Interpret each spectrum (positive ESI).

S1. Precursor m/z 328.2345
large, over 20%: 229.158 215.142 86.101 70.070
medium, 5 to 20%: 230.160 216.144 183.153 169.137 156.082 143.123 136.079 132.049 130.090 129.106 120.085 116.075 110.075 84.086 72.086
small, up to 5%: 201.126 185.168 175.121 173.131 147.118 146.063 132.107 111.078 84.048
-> Ion formula probably C14H34NO7+. This spectrum alone may not be enough to confirm it. Much of the strong signal is not assigned to this ion. Elutes at 184 s.

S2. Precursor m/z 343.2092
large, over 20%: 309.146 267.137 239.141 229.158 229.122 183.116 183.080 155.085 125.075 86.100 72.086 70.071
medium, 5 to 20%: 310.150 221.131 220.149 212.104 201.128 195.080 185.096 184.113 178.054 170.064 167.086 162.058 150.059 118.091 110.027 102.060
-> Probably not a sample metabolite as such: calcium adduct ion, CaC16H35N2OS+. (p = 0.60). Elutes at 161 s.

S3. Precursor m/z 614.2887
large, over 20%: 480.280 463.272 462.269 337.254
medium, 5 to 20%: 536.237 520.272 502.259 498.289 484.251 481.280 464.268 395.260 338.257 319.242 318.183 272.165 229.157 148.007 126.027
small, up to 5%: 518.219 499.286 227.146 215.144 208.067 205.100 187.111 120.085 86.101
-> Likely formula C26H45NO10S2 ([M+NH4]+, ion C26H49N2O10S2+). What was isolated is the M+1 isotope of that ion. (p = 0.75). Elutes at 250 s.

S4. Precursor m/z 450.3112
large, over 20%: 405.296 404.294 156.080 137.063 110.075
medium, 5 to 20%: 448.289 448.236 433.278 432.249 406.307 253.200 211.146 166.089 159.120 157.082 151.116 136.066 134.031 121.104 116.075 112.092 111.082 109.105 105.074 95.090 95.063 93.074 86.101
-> Unknown. Elutes at 268 s.

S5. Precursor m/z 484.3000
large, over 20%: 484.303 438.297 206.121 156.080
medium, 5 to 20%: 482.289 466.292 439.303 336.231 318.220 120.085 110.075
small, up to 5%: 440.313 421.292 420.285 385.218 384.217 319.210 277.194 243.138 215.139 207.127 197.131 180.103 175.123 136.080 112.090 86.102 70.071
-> Precursor loses H2O to 466.292, CO2 to 440.313, CH2O2 to 438.297. Elutes at 239 s.

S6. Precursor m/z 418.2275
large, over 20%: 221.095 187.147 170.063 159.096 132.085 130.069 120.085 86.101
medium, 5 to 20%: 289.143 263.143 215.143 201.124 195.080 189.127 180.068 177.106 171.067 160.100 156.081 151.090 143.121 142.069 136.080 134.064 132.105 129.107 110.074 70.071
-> No confident match or formula. Elutes at 210 s.

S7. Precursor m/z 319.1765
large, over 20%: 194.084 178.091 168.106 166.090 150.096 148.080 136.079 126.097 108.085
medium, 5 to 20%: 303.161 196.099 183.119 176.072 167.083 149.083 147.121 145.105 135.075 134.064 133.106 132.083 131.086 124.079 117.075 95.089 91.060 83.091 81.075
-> Unassigned. Elutes at 252 s.

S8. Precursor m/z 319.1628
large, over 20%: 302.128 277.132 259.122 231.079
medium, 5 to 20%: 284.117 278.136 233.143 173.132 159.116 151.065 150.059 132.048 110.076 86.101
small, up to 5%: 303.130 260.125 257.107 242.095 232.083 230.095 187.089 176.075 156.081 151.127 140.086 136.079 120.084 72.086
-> Reads as metal adduct ion. (p = 0.55). Elutes at 172 s.

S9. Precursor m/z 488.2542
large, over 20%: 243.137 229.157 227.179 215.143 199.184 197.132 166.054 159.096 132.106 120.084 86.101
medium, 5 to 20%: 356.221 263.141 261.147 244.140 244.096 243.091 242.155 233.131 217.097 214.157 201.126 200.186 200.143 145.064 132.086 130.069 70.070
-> Ion formula probably C20H42NO10S+. This spectrum alone may not be enough to confirm it. Elutes at 228 s.

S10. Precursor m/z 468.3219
large, over 20%: 156.080 [C11H10N+] 110.075
medium, 5 to 20%: 466.293 423.306 422.303 420.290 345.180 344.175 227.177 [C12H23N2O2+] 199.185 180.104 [C10H14NO2+] 159.098 157.082 120.085 111.079 86.101
small, up to 5%: 424.317 404.292 343.167 267.179 245.191 189.118 188.152 147.117 125.098 [C8H13O+] 112.092 109.105 84.087
-> Tentatively CCC=CCC=CCC=CCC=CCC=CCCCCCC(=O)NC(Cc1ncc[nH]1)C(=O)O or a related isomer (C28H41N3O3, [M+H]+). This scan alone may not settle the call. (p = 0.62). Elutes at 255 s.
Structure candidates for C28H41N3O3 [M+H]+, most likely first: CCC=CCC=CCC=CCC=CCC=CCCCCCC(=O)NC(Cc1ncc[nH]1)C(=O)O (0.18); something else (0.82)

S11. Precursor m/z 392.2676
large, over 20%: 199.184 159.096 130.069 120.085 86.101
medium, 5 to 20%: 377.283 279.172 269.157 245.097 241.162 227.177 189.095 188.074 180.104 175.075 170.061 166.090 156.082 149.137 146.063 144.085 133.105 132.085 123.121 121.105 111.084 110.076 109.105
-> Not annotated. Elutes at 232 s.

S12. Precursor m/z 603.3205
large, over 20%: 341.173 [C16H25N2O6+] 313.179 [C15H25N2O5+] 263.141 [C14H19N2O3+] 200.095
medium, 5 to 20%: 488.242 [C30H34NO5+] 342.177 314.182 295.169 269.152 [C13H21N2O4+] 264.145 228.091 227.106 [C10H15N2O4+] 120.084 116.074
small, up to 5%: 486.264 460.243 323.163 315.185 303.172 267.170 257.167 251.142 227.178 [C12H23N2O2+] 201.096 199.185 182.085 180.105 86.100
-> Likely formula C34H42N4O6 ([M+H]+, ion C34H43N4O6+). This scan alone may not settle the call. (p = 0.79). Elutes at 276 s.

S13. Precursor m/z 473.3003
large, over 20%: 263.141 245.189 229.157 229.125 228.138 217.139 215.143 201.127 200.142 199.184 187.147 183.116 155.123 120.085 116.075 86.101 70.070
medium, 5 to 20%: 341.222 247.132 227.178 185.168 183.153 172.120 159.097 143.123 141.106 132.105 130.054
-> Ion formula probably C22H41N4O7+. This scan alone may not settle the call. Elutes at 231 s.

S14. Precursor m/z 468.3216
large, over 20%: 156.081 [C11H10N+] 110.075
medium, 5 to 20%: 423.306 422.303 199.183 [C11H23N2O+] 159.096 157.083 86.101
small, up to 5%: 466.292 424.318 420.289 295.228 277.219 227.179 180.107 175.090 135.120 120.086 112.091 111.078 109.105 95.065
-> Tentatively CCC=CCC=CCC=CCC=CCC=CCCCCCC(=O)NC(Cc1ncc[nH]1)C(=O)O or a related isomer (C28H41N3O3, [M+H]+). This scan alone may not settle the call. (p = 0.66). Elutes at 259 s.
Structure candidates for C28H41N3O3 [M+H]+, most likely first: CCC=CCC=CCC=CCC=CCC=CCCCCCC(=O)NC(Cc1ncc[nH]1)C(=O)O (0.21); something else (0.79)

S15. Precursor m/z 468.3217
large, over 20%: 156.081 [C11H10N+] 110.076
medium, 5 to 20%: 423.305 422.303 157.083
small, up to 5%: 466.291 424.319 199.184 155.109 125.100 112.090 111.079 109.105 95.065 86.102
-> Tentatively CCC=CCC=CCC=CCC=CCC=CCCCCCC(=O)NC(Cc1ncc[nH]1)C(=O)O or a related isomer (C28H41N3O3, [M+H]+). This scan alone may not settle the call. (p = 0.62). Elutes at 258 s.
Structure candidates for C28H41N3O3 [M+H]+, most likely first: CCC=CCC=CCC=CCC=CCC=CCCCCCC(=O)NC(Cc1ncc[nH]1)C(=O)O (0.18); something else (0.82)

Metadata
Organism: Mus musculus
Mass spectrometer: impact
Study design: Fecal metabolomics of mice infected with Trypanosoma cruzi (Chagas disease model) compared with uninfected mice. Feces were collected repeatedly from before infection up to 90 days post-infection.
Run details: method: LC-MS C18 positive ESI, maXis Impact; latitude and longitude as deposited: 32.84 N, 117.26 W; health: healthy; treatment: uninfected control; material: feces; time: day 64 post-infection; infection phase: post; extract: 50% methanol
Tags: Chagas, fecal, Trypanosoma cruzi
